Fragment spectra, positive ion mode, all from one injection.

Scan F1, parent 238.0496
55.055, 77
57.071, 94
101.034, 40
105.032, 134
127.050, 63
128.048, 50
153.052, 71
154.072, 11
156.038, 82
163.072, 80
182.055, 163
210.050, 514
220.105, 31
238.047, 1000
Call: Small ions: 57.071 C4H9+, 55.055 C4H7+. Retention 1586 s.

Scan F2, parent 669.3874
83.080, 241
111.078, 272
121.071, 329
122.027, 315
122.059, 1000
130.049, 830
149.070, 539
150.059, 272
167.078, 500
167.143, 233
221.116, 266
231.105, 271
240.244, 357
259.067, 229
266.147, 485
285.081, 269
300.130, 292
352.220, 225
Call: No annotation. Retention 1591 s.

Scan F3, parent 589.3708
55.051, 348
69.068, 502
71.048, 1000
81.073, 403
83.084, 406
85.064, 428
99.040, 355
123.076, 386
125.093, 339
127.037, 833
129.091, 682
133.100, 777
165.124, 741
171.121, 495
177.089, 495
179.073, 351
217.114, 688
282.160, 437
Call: Small ions: 83.084 C6H11+, 69.068 C5H9+. Retention 1600 s.

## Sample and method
Sample origin: Streptomyces sp.
Instrument: 6530A Q-TOF LC/MS
Title: Mexican Actinobacterial Isolates
Repository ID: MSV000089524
